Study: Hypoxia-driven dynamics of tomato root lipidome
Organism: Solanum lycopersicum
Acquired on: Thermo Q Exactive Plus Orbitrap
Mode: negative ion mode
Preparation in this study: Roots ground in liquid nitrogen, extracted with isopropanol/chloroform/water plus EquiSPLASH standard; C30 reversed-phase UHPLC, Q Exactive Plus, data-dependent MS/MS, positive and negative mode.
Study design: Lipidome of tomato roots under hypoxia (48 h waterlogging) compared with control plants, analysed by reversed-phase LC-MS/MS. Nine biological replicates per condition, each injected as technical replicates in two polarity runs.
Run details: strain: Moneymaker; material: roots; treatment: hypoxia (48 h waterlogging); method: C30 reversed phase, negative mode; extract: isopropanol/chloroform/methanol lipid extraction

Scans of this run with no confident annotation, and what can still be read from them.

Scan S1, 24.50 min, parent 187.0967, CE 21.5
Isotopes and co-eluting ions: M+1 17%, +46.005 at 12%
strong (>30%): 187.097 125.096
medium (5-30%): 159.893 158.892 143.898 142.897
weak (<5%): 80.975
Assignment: Likely inorganic or metal-containing ion. A better scan would help confirm this. Estimated probability 0.78.

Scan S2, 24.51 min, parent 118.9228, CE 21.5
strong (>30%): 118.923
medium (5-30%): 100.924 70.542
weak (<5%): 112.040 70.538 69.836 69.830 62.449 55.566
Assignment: Likely inorganic or metal-containing ion. A better scan would help confirm this. Estimated probability 0.78. The spectrum may be mixed.

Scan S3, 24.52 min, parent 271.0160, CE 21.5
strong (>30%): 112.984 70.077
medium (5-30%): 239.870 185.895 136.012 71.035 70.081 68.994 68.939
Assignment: Likely inorganic or metal-containing ion. A better scan would help confirm this. Estimated probability 0.78.

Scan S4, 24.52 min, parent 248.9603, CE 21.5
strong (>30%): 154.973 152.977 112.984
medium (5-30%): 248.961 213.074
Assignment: Likely inorganic or metal-containing ion. Estimated probability 0.80.

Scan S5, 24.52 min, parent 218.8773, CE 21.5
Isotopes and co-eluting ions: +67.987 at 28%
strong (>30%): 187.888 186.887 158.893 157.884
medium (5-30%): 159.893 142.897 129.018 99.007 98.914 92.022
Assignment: Likely inorganic or metal-containing ion. Estimated probability 0.80.

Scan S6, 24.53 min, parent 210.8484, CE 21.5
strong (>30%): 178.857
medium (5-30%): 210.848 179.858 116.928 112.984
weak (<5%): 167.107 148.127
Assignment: Likely inorganic or metal-containing ion. Estimated probability 0.80. The spectrum may be mixed.

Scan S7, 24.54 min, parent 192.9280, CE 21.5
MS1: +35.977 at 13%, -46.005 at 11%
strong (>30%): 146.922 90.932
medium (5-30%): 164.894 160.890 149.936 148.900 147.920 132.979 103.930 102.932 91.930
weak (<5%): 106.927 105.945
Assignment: Likely inorganic or metal-containing ion. Estimated probability 0.80.

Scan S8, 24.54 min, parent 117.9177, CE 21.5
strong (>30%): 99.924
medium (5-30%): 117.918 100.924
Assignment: Likely inorganic or metal-containing ion. A better scan would help confirm this. Estimated probability 0.78. The spectrum may be mixed.

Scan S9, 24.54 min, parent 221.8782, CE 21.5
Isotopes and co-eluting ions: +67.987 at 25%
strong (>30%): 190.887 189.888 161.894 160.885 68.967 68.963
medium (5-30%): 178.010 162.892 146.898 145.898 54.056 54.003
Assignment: Likely inorganic or metal-containing ion. Estimated probability 0.80.

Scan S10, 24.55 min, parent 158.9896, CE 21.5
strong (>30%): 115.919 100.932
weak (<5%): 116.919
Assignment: Likely inorganic or metal-containing ion. Estimated probability 0.80. The spectrum may be mixed.

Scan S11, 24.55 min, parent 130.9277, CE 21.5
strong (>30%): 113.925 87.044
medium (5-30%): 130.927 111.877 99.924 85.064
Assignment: Likely inorganic or metal-containing ion. Estimated probability 0.80. The spectrum may be mixed.

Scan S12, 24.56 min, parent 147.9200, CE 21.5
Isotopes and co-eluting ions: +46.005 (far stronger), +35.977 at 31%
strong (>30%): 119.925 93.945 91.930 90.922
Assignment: Likely inorganic or metal-containing ion. Estimated probability 0.80.

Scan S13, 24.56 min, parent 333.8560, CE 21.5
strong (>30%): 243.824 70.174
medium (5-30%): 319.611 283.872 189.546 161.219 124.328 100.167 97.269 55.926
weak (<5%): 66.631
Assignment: Likely inorganic or metal-containing ion. A better scan would help confirm this. Estimated probability 0.78.

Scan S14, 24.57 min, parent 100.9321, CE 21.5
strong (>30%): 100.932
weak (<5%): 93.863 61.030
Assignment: Likely inorganic or metal-containing ion. A better scan would help confirm this. Estimated probability 0.78.

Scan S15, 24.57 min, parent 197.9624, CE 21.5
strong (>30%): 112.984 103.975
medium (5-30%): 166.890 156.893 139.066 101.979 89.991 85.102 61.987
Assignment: Likely inorganic or metal-containing ion. Estimated probability 0.80.

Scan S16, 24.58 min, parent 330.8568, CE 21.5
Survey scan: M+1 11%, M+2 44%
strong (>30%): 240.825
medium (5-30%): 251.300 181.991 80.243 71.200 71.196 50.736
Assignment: Likely inorganic or metal-containing ion. A better scan would help confirm this. Estimated probability 0.78.

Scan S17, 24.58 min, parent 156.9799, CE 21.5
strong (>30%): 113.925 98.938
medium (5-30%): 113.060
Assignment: Likely inorganic or metal-containing ion. Estimated probability 0.80.

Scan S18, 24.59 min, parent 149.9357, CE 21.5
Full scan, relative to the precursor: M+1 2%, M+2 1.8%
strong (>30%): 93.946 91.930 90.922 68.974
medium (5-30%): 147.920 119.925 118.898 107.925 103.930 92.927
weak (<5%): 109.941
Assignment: Likely inorganic or metal-containing ion. Estimated probability 0.80.

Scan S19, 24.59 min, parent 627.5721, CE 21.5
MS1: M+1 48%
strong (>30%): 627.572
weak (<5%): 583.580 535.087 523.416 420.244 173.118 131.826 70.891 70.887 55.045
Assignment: Tentative composition C42H75O3-. A better scan would help confirm this.

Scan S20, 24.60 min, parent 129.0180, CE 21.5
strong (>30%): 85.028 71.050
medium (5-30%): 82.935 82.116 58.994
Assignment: Likely inorganic or metal-containing ion. A better scan would help confirm this. Estimated probability 0.78. The spectrum may be mixed.

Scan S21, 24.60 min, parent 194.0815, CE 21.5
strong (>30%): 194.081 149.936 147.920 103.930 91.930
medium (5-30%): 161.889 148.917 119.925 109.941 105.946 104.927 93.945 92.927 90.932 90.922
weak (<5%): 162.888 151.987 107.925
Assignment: Likely inorganic or metal-containing ion. Estimated probability 0.80. The spectrum may be mixed.

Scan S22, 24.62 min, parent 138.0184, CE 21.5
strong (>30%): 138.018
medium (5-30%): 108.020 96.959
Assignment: Likely inorganic or metal-containing ion. A better scan would help confirm this. Estimated probability 0.78.

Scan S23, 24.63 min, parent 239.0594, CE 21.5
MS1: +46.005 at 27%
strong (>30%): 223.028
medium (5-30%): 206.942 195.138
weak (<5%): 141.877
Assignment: Tentative formulas, best first: C8H15O6S- (48% of fragment height).

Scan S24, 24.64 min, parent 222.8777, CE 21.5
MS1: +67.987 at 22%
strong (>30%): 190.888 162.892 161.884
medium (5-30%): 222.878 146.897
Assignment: Likely inorganic or metal-containing ion. Estimated probability 0.80.

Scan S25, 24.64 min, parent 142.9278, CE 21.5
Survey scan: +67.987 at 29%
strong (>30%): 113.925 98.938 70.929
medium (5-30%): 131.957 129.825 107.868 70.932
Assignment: Likely inorganic or metal-containing ion. Estimated probability 0.80.
